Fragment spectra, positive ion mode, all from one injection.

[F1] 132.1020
[52.741 35 / 58.572 35 / 59.222 39 / 67.810 36 / 87.044 999 <C4H7O2+ loss of C2H7N> / 106.580 45 / 114.091 331 <C6H12NO+ loss of H2O> / 132.102 375 <C6H14NO2+ precursor>]
Assignment: Tentatively 4-(dimethylamino)butanoic acid, CN(C)CCCC(=O)O or a related isomer (C6H13NO2, [M+H]+). Elutes at 4.6 min.
Ranked candidates for C6H13NO2 [M+H]+: 0.50 4-(dimethylamino)butanoic acid, CN(C)CCCC(=O)O; 0.50 none of these

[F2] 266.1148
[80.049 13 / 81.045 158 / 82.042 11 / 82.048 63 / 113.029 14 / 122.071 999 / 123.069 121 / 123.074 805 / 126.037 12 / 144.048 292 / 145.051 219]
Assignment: [M]+ of C12H17N4OS, probably Thiamine, Cc1ncc(C[n+]2csc(CCO)c2C)c(N)n1. The selected precursor is its M+1 isotope peak. Elutes at 5.5 min.

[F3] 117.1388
[70.065 136 / 72.044 128 / 72.081 999 <C4H10N+ loss of C2H7N> / 87.099 56 / 107.895 52]
Assignment: [M+H]+ of C6H16N2, probably Tetramethylethylenediamine, CN(C)CCN(C)C. Likely class: Organonitrogen compounds. Elutes at 3.8 min.
Ranked candidates for C6H16N2 [M+H]+: 0.79 Tetramethylethylenediamine, CN(C)CCN(C)C; 0.04 N,N'-Diethylethylenediamine, CCNCCNCC; 0.17 none of these

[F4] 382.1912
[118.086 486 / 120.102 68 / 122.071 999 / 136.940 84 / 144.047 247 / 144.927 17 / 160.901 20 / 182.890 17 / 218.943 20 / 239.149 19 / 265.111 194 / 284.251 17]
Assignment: Fragments with one fitting formula: 122.071 C6H8N3+, 120.102 C5H14NO2+, 118.086 C5H12NO2+. Tentative formulas, best first: C17H28N5O3S+, score 0.10. Elutes at 5.6 min.

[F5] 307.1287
[112.076 57 <C6H10NO+> / 122.060 53 <C7H8NO+> / 132.044 53 <C8H6NO+> / 140.070 39 / 150.055 416 <C8H8NO2+> / 151.062 169 <C8H9NO2+•> / 162.091 36 / 188.034 46 <C10H6NO3+> / 197.107 50 <C13H13N2+> / 215.117 94 <C13H15N2O+ loss of C2H4O4> / 243.112 214 <C14H15N2O2+ loss of CH2O2 + H2O> / 261.123 309 <C14H17N2O3+ loss of CH2O2> / 289.117 999 / 307.128 783 <C15H19N2O5+ precursor>]
Assignment: Ion C15H19N2O5+, likely [M+H]+ of C15H18N2O5; structure open. Elutes at 1.7 min.
Ranked candidates for C15H18N2O5 [M+H]+: 0.11 Cc1ncc(CO)c(Cc2ncc(CO)c(CO)c2O)c1O (in silico); 0.89 none of these

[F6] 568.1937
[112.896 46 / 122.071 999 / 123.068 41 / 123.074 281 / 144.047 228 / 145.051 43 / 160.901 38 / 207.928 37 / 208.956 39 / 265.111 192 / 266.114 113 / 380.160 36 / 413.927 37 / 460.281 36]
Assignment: Fragments with one fitting formula: 122.071 C6H8N3+. Tentative formulas, best first: C29H34N3O5S2+, score 0.12. Elutes at 5.6 min.

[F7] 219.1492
[82.065 50 <C5H8N+> / 84.081 66 <C5H10N+> / 94.065 193 <C6H8N+> / 96.081 223 <C6H10N+> / 108.081 143 <C7H10N+> / 124.075 85 <C7H10NO+ loss of C6H9N> / 136.075 91 <C8H10NO+ loss of C5H9N> / 136.940 117 / 160.111 47 <C11H14N+ loss of C2H5NO> / 161.107 56 <C10H13N2+ loss of C3H6O> / 176.106 92 <C11H14NO+ loss of C2H5N> / 190.122 47 <C12H16NO+ loss of CH3N> / 202.122 239 <C13H16NO+ loss of NH3> / 219.148 999 <C13H19N2O+ precursor>]
Assignment: Ion C13H19N2O+, likely [M+H]+ of C13H18N2O; structure open. Elutes at 0.9 min.

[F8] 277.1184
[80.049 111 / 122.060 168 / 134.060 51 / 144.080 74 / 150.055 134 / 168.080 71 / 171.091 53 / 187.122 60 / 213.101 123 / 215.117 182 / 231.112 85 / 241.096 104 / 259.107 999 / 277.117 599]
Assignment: Ion C14H17N2O4+, likely [M+H]+ of C14H16N2O4; structure open. Elutes at 1.5 min.

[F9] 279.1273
[81.045 124 <C4H5N2+> / 122.071 999 <C6H8N3+> / 141.896 43 / 149.023 129 / 158.063 396 <C7H12NOS+> / 201.046 50 / 219.056 96 / 273.077 48]
Assignment: Tentatively CCc1c(CCO)sc[n+]1Cc1cnc(C)nc1N or a related isomer (C13H19N4OS, [M]+). Likely class: Diazines. Elutes at 4.5 min.
Ranked candidates for C13H19N4OS [M]+: 0.14 CCc1c(CCO)sc[n+]1Cc1cnc(C)nc1N; 0.10 Cc1ncc(C[n+]2csc(CCCO)c2C)c(N)n1 (in silico); 0.08 Cc1ncc(C[n+]2c(C)sc(CCO)c2C)c(N)n1; 0.07 COCCc1sc[n+](Cc2cnc(C)nc2N)c1C; 0.61 none of these

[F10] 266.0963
[80.050 12 / 81.045 159 <C4H5N2+> / 82.042 11 / 82.048 68 / 113.029 10 / 122.071 999 <C6H8N3+> / 123.074 807 / 126.037 12 / 144.048 289 <C6H10NOS+> / 145.051 219]
Assignment: Tentatively Oxythiamine, Cc1ncc(C[n+]2csc(CCO)c2C)c(O)n1 or a related isomer (C12H16N3O2S, [M]+). Likely class: Diazines. Elutes at 5.5 min.
Ranked candidates for C12H16N3O2S [M]+: 0.39 Oxythiamine, Cc1ncc(C[n+]2csc(CCO)c2C)c(O)n1; 0.61 none of these

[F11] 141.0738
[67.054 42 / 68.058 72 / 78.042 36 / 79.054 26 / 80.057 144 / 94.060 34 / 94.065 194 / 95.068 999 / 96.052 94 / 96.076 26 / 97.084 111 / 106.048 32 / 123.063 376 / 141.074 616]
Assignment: Ion formula C7H10NO2+; adduct and structure open. The selected precursor is its M+1 isotope peak. Elutes at 1.5 min.

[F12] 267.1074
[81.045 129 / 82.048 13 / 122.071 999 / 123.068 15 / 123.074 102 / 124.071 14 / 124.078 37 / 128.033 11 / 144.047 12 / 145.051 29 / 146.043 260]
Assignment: Fragments with one fitting formula: 122.071 C6H8N3+, 81.045 C4H5N2+. Elutes at 5.5 min.

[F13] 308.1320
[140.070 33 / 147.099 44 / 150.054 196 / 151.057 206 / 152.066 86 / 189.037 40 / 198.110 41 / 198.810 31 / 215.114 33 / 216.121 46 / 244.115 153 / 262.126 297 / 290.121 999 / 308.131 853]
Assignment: Ion formula C15H19N2O5+; adduct and structure open. The selected precursor is its M+1 isotope peak. Elutes at 1.7 min.

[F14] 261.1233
[80.049 61 <C5H6N+> / 106.065 78 <C7H8N+> / 112.075 81 <C6H10NO+> / 112.896 114 / 122.060 109 <C7H8NO+> / 136.075 138 <C8H10NO+> / 144.080 110 <C10H10N+> / 150.055 324 <C8H8NO2+> / 151.062 66 / 172.075 100 <C11H10NO+ loss of C3H7NO2> / 197.107 69 <C13H13N2+ loss of CH2O2 + H2O> / 215.117 234 <C13H15N2O+ loss of CH2O2> / 243.112 843 <C14H15N2O2+ loss of H2O> / 261.122 999 <C14H17N2O3+ precursor>]
Assignment: Ion C14H17N2O3+, likely [M+H]+ of C14H16N2O3; structure open. Elutes at 1.7 min.

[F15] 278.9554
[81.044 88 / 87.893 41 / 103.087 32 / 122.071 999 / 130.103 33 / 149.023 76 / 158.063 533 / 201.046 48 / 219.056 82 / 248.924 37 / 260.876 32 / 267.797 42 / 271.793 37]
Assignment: No confident match or formula. Elutes at 4.5 min.

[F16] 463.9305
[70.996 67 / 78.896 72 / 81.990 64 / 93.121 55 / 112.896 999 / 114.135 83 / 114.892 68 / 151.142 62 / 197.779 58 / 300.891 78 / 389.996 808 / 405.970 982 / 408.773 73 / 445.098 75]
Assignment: Likely inorganic or metal-containing ion. Elutes at 1.2 min.

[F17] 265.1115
[57.490 39 / 57.792 36 / 72.229 34 / 77.196 37 / 80.281 34 / 81.045 171 <C4H5N2+> / 99.562 34 / 103.574 34 / 122.071 999 <C6H8N3+> / 144.047 347 <C6H10NOS+> / 173.478 118 / 208.454 40 / 253.612 38]
Assignment: Ion formula C12H17N4OS+; adduct and structure open. Likely class: Diazines. Elutes at 4.1 min.

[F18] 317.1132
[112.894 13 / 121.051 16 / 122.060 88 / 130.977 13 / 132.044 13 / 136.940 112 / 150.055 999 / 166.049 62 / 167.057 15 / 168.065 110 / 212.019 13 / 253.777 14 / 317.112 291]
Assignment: Tentative formulas, best first: C16H17N2O5+, score 0.89. Top candidate: [M+H]+ of C16H16N2O5. If C16H17N2O5+: peaks explained: 168.065 C8H10NO3+, 166.049 C8H8NO3+, 150.055 C8H8NO2+, 122.060 C7H8NO+. Elutes at 1.3 min.

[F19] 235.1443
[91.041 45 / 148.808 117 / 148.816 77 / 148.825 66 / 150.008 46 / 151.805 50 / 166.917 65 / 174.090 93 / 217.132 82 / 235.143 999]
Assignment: Best ion formula, uncertain: C13H19N2O2+. This ion alone may not settle the call. Elutes at 1.5 min.

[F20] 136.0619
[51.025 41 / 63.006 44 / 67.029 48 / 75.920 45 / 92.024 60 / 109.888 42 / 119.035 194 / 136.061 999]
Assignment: Mass differences fit NH3 to 119.035. Tentative formulas, best first: C5H6N5+, score 0.95. Top candidate: [M+H]+ of C5H5N5. If C5H6N5+: fragments: 119.035 C5H3N4+, 92.024 C4H2N3+, 67.029 C3H3N2+. Elutes at 2.3 min.

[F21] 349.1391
[53.032 46 / 112.895 59 / 122.060 157 <C7H8NO+> / 150.054 281 <C8H8NO2+> / 164.070 70 <C9H10NO2+> / 182.081 81 <C9H12NO3+> / 213.102 57 <C13H13N2O+> / 215.117 53 <C13H15N2O+> / 225.102 71 <C14H13N2O+> / 243.113 89 <C14H15N2O2+> / 303.133 206 <C16H19N2O4+ loss of CH2O2> / 313.117 92 / 331.127 662 / 349.138 999 <C17H21N2O6+ precursor>]
Assignment: Best ion formula, uncertain: C17H21N2O6+. Elutes at 1.1 min.

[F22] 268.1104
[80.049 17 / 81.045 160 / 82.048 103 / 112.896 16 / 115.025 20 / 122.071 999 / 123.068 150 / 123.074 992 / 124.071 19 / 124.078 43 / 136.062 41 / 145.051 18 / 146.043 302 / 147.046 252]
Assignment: Fragments with one fitting formula: 122.071 C6H8N3+, 81.045 C4H5N2+. Elutes at 5.5 min.

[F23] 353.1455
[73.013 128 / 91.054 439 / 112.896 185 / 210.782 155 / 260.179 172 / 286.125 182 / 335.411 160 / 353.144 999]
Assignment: Best ion formula, uncertain: C25H22P+. Elutes at 1.7 min.

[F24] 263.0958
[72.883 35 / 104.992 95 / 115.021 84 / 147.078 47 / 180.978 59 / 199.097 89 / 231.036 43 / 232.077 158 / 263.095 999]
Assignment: Ion formula C12H15N4OS+; adduct and structure open. Elutes at 1.1 min.

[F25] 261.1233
[80.049 73 <C5H6N+> / 112.075 79 <C6H10NO+> / 122.060 112 <C7H8NO+> / 134.060 94 <C8H8NO+> / 136.075 71 <C8H10NO+> / 144.080 106 <C10H10N+> / 146.096 73 <C10H12N+> / 150.054 321 <C8H8NO2+> / 151.062 77 <C8H9NO2+•> / 172.075 109 <C11H10NO+ loss of C3H7NO2> / 197.107 60 <C13H13N2+ loss of CH2O2 + H2O> / 215.117 250 <C13H15N2O+ loss of CH2O2> / 243.112 591 / 261.122 999 <C14H17N2O3+ precursor>]
Assignment: Ion C14H17N2O3+, likely [M+H]+ of C14H16N2O3; structure open. Elutes at 0.9 min.

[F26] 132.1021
[69.034 15 / 71.049 17 / 87.044 999 <C4H7O2+ loss of C2H7N> / 91.101 11 / 98.097 12 / 105.107 10 / 110.051 12 / 114.091 334 <C6H12NO+ loss of H2O> / 132.102 502 <C6H14NO2+ precursor>]
Assignment: Tentatively 4-(dimethylamino)butanoic acid, CN(C)CCCC(=O)O or a related isomer (C6H13NO2, [M+H]+). Elutes at 3.8 min.
Ranked candidates for C6H13NO2 [M+H]+: 0.50 4-(dimethylamino)butanoic acid, CN(C)CCCC(=O)O; 0.50 none of these

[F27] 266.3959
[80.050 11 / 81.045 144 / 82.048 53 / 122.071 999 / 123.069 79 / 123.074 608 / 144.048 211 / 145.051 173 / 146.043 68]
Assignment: No annotation. Elutes at 5.5 min.

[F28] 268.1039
[81.045 191 <C4H5N2+> / 82.042 16 / 82.048 80 / 104.992 28 / 122.071 999 <C6H8N3+> / 123.068 166 <C7H9NO+•> / 123.074 963 / 124.071 18 / 124.078 56 / 128.033 13 / 136.061 41 <C5H6N5+> / 145.051 11 / 146.043 336 / 147.046 239]
Assignment: Tentatively Adenosine, Nc1ncnc2c1ncn2C1OC(CO)C(O)C1O or a related isomer (C10H13N5O4, [M+H]+). Elutes at 5.6 min.
Ranked candidates for C10H13N5O4 [M+H]+: 0.32 Adenosine, Nc1ncnc2c1ncn2C1OC(CO)C(O)C1O; 0.68 none of these

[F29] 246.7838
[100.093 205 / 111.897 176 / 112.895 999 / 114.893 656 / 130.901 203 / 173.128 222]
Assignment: Likely inorganic or metal-containing ion. Elutes at 2.1 min.

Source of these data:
Instrument: Thermo Fusion
Method: positive ion mode
Material: metabolite standards
Run type: standard
Study: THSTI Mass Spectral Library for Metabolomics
